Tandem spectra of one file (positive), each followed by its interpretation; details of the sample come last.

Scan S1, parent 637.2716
132.0642/5
136.0754/30 (C8H10NO+)
137.0802/10
200.0890/5
211.1123/10 (C15H15O+)
217.1180/10 (C9H17N2O4+)
218.1022/5 (C9H16NO5+)
227.1037/9 (C10H15N2O4+)
233.1299/59
234.1305/15
245.1128/78 (C10H17N2O5+)
246.1092/6 (C9H16N3O5+)
261.1237/37 (C14H17N2O3+)
262.1258/7
275.1386/5 (C15H19N2O3+)
300.1186/10 (C12H18N3O6+)
303.1342/7 (C16H19N2O4+)
315.1528/5
342.1653/31 (C15H24N3O6+)
343.1763/12
374.1718/9 (C19H24N3O5+)
377.1578/100 (C18H23N3O6+•)
378.1548/8 (C19H24NO7+)
474.2111/35
475.2118/6
505.2232/25 (C28H31N3O6+•)
547.2427/6
637.2758/26 (precursor)
ID: Likely formula C29H40N4O12 ([M+H]+, ion C29H41N4O12+). Class: Carboxylic acids and derivatives. Confidence 0.73. Retention 27 s.

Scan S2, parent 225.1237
84.0818/12 (C5H10N+)
94.0599/2
106.0668/5
108.0434/3
120.0778/2
130.0876/3
134.0966/100 (C9H12N+ (C2H5NO3 lost))
135.1018/6
161.1078/17 (C10H13N2+ (CH2O2 + H2O lost))
ID: Ion formula probably C11H17N2O3+. Confidence 0.63. Retention 76 s.

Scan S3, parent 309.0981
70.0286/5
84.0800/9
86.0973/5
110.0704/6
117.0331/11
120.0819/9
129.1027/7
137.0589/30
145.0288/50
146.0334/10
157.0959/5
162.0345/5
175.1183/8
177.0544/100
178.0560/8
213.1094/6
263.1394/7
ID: By mass alone: 129.1027 C6H13N2O+, 70.0286 C3H4NO+. Ranked ion formulas (unconfirmed): C16H13N4O3+ (score 0.38, explains 55%). Retention 169 s.

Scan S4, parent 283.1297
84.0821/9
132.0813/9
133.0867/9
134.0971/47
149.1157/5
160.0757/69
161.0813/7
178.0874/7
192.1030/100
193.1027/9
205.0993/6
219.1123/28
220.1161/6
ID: By mass alone: 134.0971 C9H12N+, 133.0867 C6H13O3+, 132.0813 C9H10N+. Retention 183 s.

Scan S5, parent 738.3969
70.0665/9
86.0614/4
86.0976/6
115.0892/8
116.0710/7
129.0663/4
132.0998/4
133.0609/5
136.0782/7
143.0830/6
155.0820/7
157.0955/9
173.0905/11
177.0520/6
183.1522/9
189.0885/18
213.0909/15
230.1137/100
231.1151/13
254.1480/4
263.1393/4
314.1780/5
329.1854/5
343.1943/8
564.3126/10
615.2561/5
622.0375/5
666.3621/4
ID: By mass alone: 155.0820 C7H11N2O2+, 116.0710 C5H10NO2+. Retention 207 s.

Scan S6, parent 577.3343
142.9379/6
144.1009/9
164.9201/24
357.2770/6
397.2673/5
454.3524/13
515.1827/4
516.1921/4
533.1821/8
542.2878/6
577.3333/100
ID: The ion is C30H50NaO9+. This ion alone may not settle the call. Retention 310 s.

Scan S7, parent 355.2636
85.0286/100 (C4H5O2+)
85.1011/3
86.0317/2
95.0839/2
109.0992/3
119.0875/3
121.1032/3
129.0738/3
133.0997/5
144.1018/13
145.1031/5
147.1165/2
149.1281/2
161.1321/3
197.1905/12 (C13H25O+)
215.2008/4 (C13H27O2+)
299.2209/35
300.2255/5
309.2546/4
338.2682/3
ID: Ion formula probably C24H35O2+. May be an in-source fragment. Confidence 0.64. Retention 342 s.

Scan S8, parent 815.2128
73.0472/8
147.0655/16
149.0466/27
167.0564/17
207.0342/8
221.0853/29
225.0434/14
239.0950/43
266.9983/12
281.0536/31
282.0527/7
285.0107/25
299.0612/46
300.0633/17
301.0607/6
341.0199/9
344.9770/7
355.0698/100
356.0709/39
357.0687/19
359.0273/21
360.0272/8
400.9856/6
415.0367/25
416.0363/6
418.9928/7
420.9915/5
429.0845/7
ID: By mass alone: 167.0564 C6H7N4O2+, 147.0655 C6H11O4+. Retention 624 s.

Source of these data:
Source: Acinonyx jubatus
Instrument: maXis
Preparation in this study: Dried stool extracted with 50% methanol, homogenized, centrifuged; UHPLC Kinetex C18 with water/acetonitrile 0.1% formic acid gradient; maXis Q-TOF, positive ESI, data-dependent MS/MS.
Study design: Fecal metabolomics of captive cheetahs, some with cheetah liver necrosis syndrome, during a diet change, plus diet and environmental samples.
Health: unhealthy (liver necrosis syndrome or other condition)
Material: feces
Treatment: Special Beef diet
Study: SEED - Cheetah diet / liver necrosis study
Tags: cheetah, liver, diet, food, fecal
